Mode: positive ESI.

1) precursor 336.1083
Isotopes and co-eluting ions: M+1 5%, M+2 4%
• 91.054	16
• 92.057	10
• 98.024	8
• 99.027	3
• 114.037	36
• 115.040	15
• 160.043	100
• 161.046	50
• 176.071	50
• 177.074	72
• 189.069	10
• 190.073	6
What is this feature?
The ion is C16H19N2O4S+. Likely class: Peptidomimetics. What was isolated is the M+1 isotope of that ion. (p = 0.98). Elutes at 9.3 min.

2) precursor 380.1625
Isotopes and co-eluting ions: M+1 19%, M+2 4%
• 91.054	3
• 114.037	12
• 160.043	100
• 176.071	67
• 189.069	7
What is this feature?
Formula candidates: C18H26N3O4S+ (score 0.88, explains 100%). Top candidate: [M+H]+ of C18H25N3O4S. Assuming C18H26N3O4S+: fragments: 176.071 C10H10NO2+, 160.043 C6H10NO2S+, 114.037 C5H8NS+. Elutes at 9.3 min.

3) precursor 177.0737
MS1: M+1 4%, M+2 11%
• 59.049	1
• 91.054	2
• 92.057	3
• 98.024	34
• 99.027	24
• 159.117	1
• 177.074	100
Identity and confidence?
Ion C10H10NO2+, likely [M+H]+ of C10H9NO2; structure open. What was isolated is the M+1 isotope of that ion. (p = 0.92). Elutes at 9.4 min.

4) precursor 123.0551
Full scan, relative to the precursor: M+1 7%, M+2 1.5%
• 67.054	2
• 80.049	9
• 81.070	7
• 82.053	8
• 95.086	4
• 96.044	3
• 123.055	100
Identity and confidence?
Likely Nicotinamide, NC(=O)c1cccnc1 (C6H6N2O, [M+H]+). Likely class: Pyridines and derivatives. (p = 0.87). Elutes at 9.5 min.
Ranked candidates for C6H6N2O [M+H]+: Nicotinamide, NC(=O)c1cccnc1: 87%; Isonicotinamide, NC(=O)c1ccncc1: 5%; something else: 8%
Peak formulas, by exact mass: 67.054 C5H7+; 80.049 C5H6N+; 96.044 C5H6NO+; 123.055 precursor

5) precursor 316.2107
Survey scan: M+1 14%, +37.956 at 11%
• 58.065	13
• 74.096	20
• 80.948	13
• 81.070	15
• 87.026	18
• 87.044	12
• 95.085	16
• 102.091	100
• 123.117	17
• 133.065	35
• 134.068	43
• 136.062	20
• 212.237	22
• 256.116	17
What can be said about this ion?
Ion formula probably C16H30NO5+. (p = 0.54). Elutes at 9.5 min.
Peak formulas, by exact mass: 58.065 C3H8N+; 74.096 C4H12N+; 81.070 C6H9+; 87.044 C4H7O2+; 95.085 C7H11+; 102.091 C5H12NO+; 123.117 C9H15+; 133.065 C9H9O+

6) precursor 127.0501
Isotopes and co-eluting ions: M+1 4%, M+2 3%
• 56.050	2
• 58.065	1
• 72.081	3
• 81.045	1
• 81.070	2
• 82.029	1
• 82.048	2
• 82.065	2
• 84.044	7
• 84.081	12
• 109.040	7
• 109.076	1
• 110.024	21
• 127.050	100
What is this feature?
Likely Thymine, Cc1cnc(O)nc1O (C5H6N2O2, [M+H]+). Likely class: Diazines. (p = 0.84). Elutes at 9.6 min.
Ranked candidates for C5H6N2O2 [M+H]+: Thymine, Cc1cnc(O)nc1O: 84%; something else: 16%
Peak formulas, by exact mass: 56.050 C3H6N+; 81.045 C4H5N2+; 82.029 C4H4NO+; 84.044 C4H6NO+; 109.040 C5H5N2O+; 110.024 C5H4NO2+; 127.050 precursor

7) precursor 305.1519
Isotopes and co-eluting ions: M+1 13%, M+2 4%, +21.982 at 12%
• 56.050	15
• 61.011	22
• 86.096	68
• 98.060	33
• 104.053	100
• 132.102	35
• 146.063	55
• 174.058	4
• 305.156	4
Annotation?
[M+H]+ of C13H24N2O4S; a weak lead is N-acetyl-methionyl-leucine, CSCCC(NC(C)=O)C(=O)NC(CC(C)C)C(=O)O or something close to it. Likely class: Carboxylic acids and derivatives. (p = 0.51). Elutes at 9.6 min.
Ranked candidates for C13H24N2O4S [M+H]+: N-acetyl-methionyl-leucine, CSCCC(NC(C)=O)C(=O)NC(CC(C)C)C(=O)O: 42%; N-acetyl-methionyl-isoleucine, CCC(C)C(NC(=O)C(CCSC)NC(C)=O)C(=O)O: 10%; something else: 48%
Peak formulas, by exact mass: 56.050 C3H6N+; 61.011 C2H5S+; 86.096 C5H12N+; 98.060 C5H8NO+; 104.053 C4H10NS+; 132.102 C6H14NO2+; 146.063 C6H12NOS+; 305.156 precursor

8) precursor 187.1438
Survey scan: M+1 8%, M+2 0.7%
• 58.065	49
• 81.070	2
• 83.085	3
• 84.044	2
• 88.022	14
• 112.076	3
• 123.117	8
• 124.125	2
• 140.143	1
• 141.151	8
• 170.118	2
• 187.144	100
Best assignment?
[M+H]+ of C9H18N2O2; best candidate, uncertain: 2,2,6,6-tetramethyl-4-nitropiperidine, CC1(C)CC([N+](=O)[O-])CC(C)(C)N1. (p = 0.61). Elutes at 9.7 min.
Ranked candidates for C9H18N2O2 [M+H]+: 2,2,6,6-tetramethyl-4-nitropiperidine, CC1(C)CC([N+](=O)[O-])CC(C)(C)N1: 61%; something else: 39%
Peak formulas, by exact mass: 58.065 C3H8N+; 81.070 C6H9+; 83.085 C6H11+; 84.044 C4H6NO+; 112.076 C6H10NO+; 187.144 precursor

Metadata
Species: Mus musculus
Acquired on: Thermo Exactive Plus Orbitrap
Run details: genotype: wild type; material: bone marrow-derived macrophages; treatment: cystine starvation; time: 9 h; method: HILIC, positive mode; chromatography: HILIC; XBridge BEH Amide (150 x 2.1mm, 2.5um)
Title: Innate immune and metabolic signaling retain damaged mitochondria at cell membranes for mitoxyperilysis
